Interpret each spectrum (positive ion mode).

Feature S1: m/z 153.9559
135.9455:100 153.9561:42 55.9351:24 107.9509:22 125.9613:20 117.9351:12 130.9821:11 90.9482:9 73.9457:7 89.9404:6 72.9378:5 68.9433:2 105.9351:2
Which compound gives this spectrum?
Reads as inorganic or metal-containing ion. Estimated probability 0.80. Retention time: 3.8 min.

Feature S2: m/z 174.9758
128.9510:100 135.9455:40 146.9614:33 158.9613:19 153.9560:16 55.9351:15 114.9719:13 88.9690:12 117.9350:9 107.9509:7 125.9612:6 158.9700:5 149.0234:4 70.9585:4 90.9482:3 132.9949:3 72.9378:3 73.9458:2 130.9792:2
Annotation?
Reads as inorganic or metal-containing ion. Estimated probability 0.80. Retention time: 3.8 min.

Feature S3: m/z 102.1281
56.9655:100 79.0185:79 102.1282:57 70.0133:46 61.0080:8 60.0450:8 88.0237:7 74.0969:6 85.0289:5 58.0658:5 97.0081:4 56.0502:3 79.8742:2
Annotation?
Best ion formula, uncertain: C6H16N+. This spectrum alone may not be enough to confirm it. Much of the strong signal is not assigned to this ion. Retention time: 3.8 min.

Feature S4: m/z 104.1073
104.1074:100[C5H14NO+ (precursor)] 58.0658:44[C3H8N+ (C2H6O lost)] 60.0815:18[C3H10N+ (C2H4O lost)] 56.9654:5 92.8872:4 56.9780:4 81.0149:4 65.8856:3
Identity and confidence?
Tentatively Choline, C[N+](C)(C)CCO or a related isomer (C5H14NO, [M]+). Class: Organonitrogen compounds. Estimated probability 0.61. Retention time: 3.8 min.
Possible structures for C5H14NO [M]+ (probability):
0.45 Choline, C[N+](C)(C)CCO
0.55 not listed

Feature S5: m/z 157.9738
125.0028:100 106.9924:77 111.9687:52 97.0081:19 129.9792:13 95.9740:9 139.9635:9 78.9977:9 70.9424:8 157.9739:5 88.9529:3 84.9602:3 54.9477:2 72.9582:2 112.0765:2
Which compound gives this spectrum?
Losses from the precursor: CO to 129.9792, CH2O2 to 111.9687. Formula: undetermined. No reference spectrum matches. Retention time: 3.9 min.

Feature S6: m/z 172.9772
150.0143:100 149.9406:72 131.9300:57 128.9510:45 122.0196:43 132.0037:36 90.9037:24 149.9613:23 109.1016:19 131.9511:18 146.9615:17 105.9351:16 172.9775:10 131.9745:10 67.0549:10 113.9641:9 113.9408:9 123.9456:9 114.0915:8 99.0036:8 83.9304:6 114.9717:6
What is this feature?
Reads as inorganic or metal-containing ion. Estimated probability 0.80. Retention time: 3.9 min.

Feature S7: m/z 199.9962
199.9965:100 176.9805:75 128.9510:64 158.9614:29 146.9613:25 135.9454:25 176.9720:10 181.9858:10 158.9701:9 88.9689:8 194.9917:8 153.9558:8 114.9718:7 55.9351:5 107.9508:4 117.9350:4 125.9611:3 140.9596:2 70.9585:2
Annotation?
Reads as inorganic or metal-containing ion. Estimated probability 0.80. Retention time: 3.9 min.

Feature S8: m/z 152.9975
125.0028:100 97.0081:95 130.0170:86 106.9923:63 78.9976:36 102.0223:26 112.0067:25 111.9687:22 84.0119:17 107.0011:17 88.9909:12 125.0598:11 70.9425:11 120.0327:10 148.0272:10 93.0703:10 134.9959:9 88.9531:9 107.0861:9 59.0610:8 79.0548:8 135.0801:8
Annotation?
Probably not a sample metabolite as such: aluminium adduct ion, AlC3H5NO3Na+. Estimated probability 0.57. Retention time: 3.9 min.

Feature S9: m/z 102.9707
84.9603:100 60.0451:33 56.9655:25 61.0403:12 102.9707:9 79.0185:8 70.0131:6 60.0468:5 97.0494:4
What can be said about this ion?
Probably not a sample metabolite as such: calcium adduct ion, CaC2H2NNa+. Estimated probability 0.59. Retention time: 3.9 min.

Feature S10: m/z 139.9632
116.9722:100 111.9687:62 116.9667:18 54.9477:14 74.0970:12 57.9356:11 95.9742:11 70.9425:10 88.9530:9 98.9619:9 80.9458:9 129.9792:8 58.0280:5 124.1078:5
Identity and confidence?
Reads as inorganic or metal-containing ion. Estimated probability 0.80. Retention time: 3.9 min.

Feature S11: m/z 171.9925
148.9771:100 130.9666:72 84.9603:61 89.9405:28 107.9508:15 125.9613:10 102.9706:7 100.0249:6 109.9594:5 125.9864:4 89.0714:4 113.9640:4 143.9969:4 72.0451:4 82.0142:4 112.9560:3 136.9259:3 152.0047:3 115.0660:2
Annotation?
Reads as inorganic or metal-containing ion. Estimated probability 0.80. Retention time: 3.9 min.

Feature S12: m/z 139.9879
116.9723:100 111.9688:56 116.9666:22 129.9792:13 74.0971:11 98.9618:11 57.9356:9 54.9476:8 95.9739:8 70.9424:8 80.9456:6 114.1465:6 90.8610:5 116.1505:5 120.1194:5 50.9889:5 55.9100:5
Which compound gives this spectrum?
Reads as inorganic or metal-containing ion. Estimated probability 0.80. Retention time: 3.9 min.

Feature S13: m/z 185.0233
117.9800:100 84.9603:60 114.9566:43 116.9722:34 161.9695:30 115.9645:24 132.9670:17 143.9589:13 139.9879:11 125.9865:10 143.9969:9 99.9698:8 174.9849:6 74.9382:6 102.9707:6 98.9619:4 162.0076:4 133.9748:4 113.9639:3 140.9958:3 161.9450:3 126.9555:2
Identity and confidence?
Reads as inorganic or metal-containing ion. Estimated probability 0.80. Retention time: 3.9 min.

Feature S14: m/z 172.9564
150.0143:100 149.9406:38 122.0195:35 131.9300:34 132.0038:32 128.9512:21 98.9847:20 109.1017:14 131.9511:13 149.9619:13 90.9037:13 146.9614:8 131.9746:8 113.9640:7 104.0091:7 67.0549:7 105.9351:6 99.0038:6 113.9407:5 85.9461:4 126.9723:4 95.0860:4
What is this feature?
Reads as inorganic or metal-containing ion. Estimated probability 0.80. Retention time: 3.9 min.

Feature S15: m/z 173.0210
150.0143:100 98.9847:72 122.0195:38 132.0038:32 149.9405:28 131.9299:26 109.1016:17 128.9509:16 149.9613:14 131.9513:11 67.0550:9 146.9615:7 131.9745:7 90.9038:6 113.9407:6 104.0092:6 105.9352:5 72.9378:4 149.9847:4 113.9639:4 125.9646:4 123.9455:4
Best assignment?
Best ion formula, uncertain: C3H10O6P+. Much of the strong signal is not assigned to this ion. Retention time: 4.0 min.

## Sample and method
Acquired on: Q Exactive
Run details: method: C18 reversed phase UPLC, positive mode, Q Exactive; run type: blank
Data set: Massive Cotton pos gutcontent faeces
